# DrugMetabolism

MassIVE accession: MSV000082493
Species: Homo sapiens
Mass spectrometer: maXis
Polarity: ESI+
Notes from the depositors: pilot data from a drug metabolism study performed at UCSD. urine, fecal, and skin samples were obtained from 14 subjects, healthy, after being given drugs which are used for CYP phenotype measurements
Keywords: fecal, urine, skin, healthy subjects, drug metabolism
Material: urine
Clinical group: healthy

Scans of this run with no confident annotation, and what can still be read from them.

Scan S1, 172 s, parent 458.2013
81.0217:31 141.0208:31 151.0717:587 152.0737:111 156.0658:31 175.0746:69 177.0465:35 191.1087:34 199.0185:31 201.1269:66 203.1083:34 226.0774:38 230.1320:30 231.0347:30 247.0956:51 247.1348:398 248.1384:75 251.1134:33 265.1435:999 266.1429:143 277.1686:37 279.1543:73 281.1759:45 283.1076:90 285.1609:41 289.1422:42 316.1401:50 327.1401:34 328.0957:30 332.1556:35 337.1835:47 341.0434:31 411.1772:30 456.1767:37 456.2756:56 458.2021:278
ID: Ion formula C21H32NO10+; adduct and structure open. Likely class: Organooxygen compounds. This scan alone may not settle the call.
Peaks:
175.0746 C11H11O2+
201.1269 C14H17O+
247.0956 C14H15O4+
265.1435 C15H21O4+
289.1422 C17H21O4+
316.1401 C14H22NO7+
337.1835 C15H29O8+
458.2021 precursor

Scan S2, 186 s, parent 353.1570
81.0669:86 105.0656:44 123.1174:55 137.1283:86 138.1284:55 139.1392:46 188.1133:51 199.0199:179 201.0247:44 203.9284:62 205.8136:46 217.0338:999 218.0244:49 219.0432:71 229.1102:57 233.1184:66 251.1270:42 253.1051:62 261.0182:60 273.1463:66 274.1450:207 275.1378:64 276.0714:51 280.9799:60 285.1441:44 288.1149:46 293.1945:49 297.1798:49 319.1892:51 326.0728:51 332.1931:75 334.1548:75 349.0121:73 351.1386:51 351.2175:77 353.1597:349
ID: Ion formula probably C16H26NaO7+.
Peaks:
123.1174 C9H15+
199.0199 C6H8NaO6+
217.0338 C8H9O7+
233.1184 C14H17O3+
251.1270 C14H19O4+
273.1463 C15H22NaO3+ (loss of CH4O4)
353.1597 precursor

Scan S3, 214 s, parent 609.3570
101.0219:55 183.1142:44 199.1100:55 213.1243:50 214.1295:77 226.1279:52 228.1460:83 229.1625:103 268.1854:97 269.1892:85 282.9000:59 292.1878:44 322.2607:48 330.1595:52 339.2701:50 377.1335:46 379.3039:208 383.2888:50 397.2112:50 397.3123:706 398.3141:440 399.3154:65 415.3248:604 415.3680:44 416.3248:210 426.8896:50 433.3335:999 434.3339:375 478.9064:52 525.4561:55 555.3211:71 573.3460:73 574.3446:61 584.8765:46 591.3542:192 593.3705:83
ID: C33H53O10+; most likely C33H52O10 as [M+H]+. No structure assigned. This scan alone may not settle the call.
Peaks:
101.0219 C4H5O3+
183.1142 C14H15+
199.1100 C14H15O+
213.1243 C15H17O+
269.1892 C19H25O+
339.2701 C24H35O+
379.3039 C20H43O6+
383.2888 C26H39O2+
397.3123 C27H41O2+
433.3335 C27H45O4+
591.3542 C33H51O9+ (loss of H2O)

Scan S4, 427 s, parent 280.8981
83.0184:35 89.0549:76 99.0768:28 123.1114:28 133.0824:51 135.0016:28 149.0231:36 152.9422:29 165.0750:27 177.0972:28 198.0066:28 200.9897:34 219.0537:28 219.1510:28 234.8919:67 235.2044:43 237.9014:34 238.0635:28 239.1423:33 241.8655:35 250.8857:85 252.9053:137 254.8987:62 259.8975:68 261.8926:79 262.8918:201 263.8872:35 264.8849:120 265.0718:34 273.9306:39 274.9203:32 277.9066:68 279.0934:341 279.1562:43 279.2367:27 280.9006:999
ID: Precursor loses CH2O to 250.8857, CH2O2 to 234.8919. No formula scored well. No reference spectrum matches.
